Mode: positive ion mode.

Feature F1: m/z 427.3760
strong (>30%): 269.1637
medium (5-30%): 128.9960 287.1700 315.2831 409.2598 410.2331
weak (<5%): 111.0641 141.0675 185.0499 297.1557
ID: Composition C26H51O4+; not identified further. A better scan would help confirm this. Much of the strong signal is not assigned to this ion. RT 87.8 min.

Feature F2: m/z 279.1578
strong (>30%): 149.0229 [C8H5O3+]
medium (5-30%): 95.0851 [C7H11+] 97.0641 [C6H9O+] 97.1009 [C7H13+] 109.1006 [C8H13+] 117.0511 123.1166 [C9H15+] 131.0892 133.1020 137.0949 [C9H13O+] 137.1324 [C10H17+] 149.1304 159.1148 160.9084 191.0669 197.9876 219.1364 [C14H19O2+ loss of C2H4O2] 221.1139 261.1768 261.2216 262.2230
ID: C16H23O4+; most likely C16H22O4 as [M+H]+. No structure assigned. Class: Benzene and substituted derivatives. RT 87.9 min.
Ranked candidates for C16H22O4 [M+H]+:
Dibutyl phthalate, CCCCOC(=O)c1ccccc1C(=O)OCCCC 9%
Octyl hydrogen phthalate, CCCCCCCCOC(=O)c1ccccc1C(=O)O 3%
none of these 88%

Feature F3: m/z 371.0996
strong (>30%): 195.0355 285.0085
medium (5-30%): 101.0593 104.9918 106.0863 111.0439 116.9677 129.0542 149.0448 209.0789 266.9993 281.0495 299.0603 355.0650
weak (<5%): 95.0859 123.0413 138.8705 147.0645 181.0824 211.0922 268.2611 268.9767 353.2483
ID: Reads as siloxane background ion. A better scan would help confirm this. RT 87.9 min.

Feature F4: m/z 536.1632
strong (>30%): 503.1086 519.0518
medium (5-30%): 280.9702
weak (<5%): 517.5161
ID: Reads as siloxane background ion. A better scan would help confirm this. RT 88.0 min.

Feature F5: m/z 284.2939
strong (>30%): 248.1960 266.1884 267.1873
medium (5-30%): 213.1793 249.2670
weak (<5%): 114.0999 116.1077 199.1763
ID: Best ion formula, uncertain: C18H38NO+. RT 88.0 min.

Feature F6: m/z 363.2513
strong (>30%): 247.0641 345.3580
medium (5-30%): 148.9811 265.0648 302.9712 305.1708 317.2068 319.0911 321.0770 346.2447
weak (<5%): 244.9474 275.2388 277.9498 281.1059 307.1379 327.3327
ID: Best ion formula, uncertain: C22H35O4+. A better scan would help confirm this. Much of the strong signal is not assigned to this ion. RT 88.1 min.

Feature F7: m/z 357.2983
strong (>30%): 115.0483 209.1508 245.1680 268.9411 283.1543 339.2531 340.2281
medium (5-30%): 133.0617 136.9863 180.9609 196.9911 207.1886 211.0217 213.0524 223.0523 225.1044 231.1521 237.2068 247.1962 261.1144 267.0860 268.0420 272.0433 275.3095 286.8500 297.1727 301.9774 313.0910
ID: Best ion formula, uncertain: C21H41O4+. Much of the strong signal is not assigned to this ion. RT 88.2 min.

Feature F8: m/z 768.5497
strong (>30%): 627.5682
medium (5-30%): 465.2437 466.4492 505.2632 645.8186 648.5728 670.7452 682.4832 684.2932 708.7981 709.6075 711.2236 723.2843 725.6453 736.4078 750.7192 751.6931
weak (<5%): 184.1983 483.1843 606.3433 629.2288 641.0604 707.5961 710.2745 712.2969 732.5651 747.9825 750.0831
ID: Best ion formula, uncertain: C43H79NO8P+. RT 88.3 min.

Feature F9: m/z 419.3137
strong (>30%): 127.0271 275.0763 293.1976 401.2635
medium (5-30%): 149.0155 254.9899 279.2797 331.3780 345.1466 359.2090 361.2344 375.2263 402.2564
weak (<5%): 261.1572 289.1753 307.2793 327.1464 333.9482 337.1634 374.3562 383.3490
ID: Best ion formula, uncertain: C26H43O4+. A better scan would help confirm this. Much of the strong signal is not assigned to this ion. RT 88.3 min.

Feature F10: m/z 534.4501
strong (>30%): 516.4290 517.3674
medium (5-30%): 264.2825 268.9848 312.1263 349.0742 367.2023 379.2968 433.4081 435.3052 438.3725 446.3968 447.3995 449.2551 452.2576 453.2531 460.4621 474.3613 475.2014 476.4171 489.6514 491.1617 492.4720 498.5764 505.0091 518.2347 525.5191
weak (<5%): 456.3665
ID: Best ion formula, uncertain: C33H60NO4+. A better scan would help confirm this. Much of the strong signal is not assigned to this ion. RT 88.3 min.

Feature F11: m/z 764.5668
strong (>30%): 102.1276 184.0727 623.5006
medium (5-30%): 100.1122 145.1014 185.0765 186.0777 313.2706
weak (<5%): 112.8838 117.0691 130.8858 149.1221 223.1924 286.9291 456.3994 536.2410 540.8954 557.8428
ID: Low-mass fragments fit 145.1014 C11H13+, 102.1276 C6H16N+, 100.1122 C6H14N+. RT 88.3 min.

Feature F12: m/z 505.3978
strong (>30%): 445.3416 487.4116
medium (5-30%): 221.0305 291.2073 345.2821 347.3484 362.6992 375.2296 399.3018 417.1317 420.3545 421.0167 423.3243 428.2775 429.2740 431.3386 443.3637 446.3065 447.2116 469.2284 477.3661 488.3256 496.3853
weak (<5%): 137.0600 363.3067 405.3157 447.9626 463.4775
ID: Best ion formula, uncertain: C30H53N2O4+. A better scan would help confirm this. RT 88.4 min.

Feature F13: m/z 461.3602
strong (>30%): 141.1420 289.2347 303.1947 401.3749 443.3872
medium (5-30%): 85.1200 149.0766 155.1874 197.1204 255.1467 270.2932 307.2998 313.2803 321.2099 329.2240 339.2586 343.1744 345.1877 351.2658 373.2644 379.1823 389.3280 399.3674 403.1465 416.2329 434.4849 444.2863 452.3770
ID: Best ion formula, uncertain: C29H49O4+. RT 88.5 min.

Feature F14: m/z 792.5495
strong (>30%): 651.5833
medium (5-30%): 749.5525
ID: Best ion formula, uncertain: C45H79NO8P+. RT 88.5 min.

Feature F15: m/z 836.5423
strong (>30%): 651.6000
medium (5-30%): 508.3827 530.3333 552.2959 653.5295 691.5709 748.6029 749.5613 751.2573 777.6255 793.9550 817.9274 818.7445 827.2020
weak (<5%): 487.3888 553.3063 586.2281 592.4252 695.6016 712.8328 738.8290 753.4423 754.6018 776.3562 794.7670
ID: Best ion formula, uncertain: C46H79NO10P+. A better scan would help confirm this. RT 88.5 min.

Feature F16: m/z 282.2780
strong (>30%): 247.2415 [C18H31+ loss of H2O + NH3] 265.2521 [C18H33O+ loss of NH3] 282.2787 [C18H36NO+ (precursor)]
medium (5-30%): 95.0854 [C7H11+] 97.1011 [C7H13+] 100.0756 [C5H10NO+] 109.1010 [C8H13+] 111.0803 [C7H11O+] 111.1167 [C8H15+] 114.0911 [C6H12NO+] 121.1010 [C9H13+] 123.1166 [C9H15+] 125.0959 [C8H13O+] 128.1068 [C7H14NO+] 135.1166 [C10H15+] 142.1223 [C8H16NO+] 149.1322 [C11H17+] 163.1478 177.1634
weak (<5%): 97.0647 [C6H9O+] 107.0854 [C8H11+] 125.1322 [C9H17+] 139.1115 [C9H15O+] 153.1271 [C10H17O+] 156.1381 [C9H18NO+] 170.1536 [C10H20NO+] 191.1790 198.1849 [C12H24NO+ loss of C6H12]
ID: A weak lead: FA 18:1 amide, C18H35NO, [M+H]+. RT 88.6 min.

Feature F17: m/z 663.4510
strong (>30%): 495.2643 [C30H40O4P+] 551.3274 [C34H48O4P+]
medium (5-30%): 439.2022 [C26H32O4P+] 607.3893 [C38H56O4P+ loss of C4H8]
ID: Likely Tris(2,4-di-tert-butylphenyl)phosphate, CC(C)(C)c1ccc(OP(=O)(Oc2ccc(C(C)(C)C)cc2C(C)(C)C)Oc2ccc(C(C)(C)C)cc2C(C)(C)C)c(C(C)(C)C)c1 (C42H63O4P, [M+H]+). RT 88.6 min.
Ranked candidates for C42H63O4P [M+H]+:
Tris(2,4-di-tert-butylphenyl)phosphate, CC(C)(C)c1ccc(OP(=O)(Oc2ccc(C(C)(C)C)cc2C(C)(C)C)Oc2ccc(C(C)(C)C)cc2C(C)(C)C)c(C(C)(C)C)c1 80%
tris(3,5-ditert-butylphenyl) phosphate, CC(C)(C)c1cc(OP(=O)(Oc2cc(C(C)(C)C)cc(C(C)(C)C)c2)Oc2cc(C(C)(C)C)cc(C(C)(C)C)c2)cc(C(C)(C)C)c1 4%
none of these 16%

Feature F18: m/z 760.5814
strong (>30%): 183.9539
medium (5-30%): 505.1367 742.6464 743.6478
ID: Composition C42H83NO8P+; not identified further. A better scan would help confirm this. RT 88.7 min.

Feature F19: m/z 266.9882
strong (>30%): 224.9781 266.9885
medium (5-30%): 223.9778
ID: Reads as inorganic or metal-containing ion. RT 88.7 min.

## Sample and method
Sample origin: Mus musculus
Instrument: LTQ Orbitrap Velos
Preparation in this study: MPLEx chloroform/methanol extraction of homogenized cortex, lipid phase analysed by reversed-phase LC-MS/MS (C18 HSS T3 150 mm column), positive mode, LTQ Orbitrap Velos.
Treatment: West Nile virus E218A mutant
Material: brain cortex
Method: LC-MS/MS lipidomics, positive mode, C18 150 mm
Extract: MPLEx chloroform/methanol, lipid phase
Time: 1 days
Strain: C57BL/6J
Dataset: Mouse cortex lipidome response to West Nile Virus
Tags: omics, lipidomics, WNV
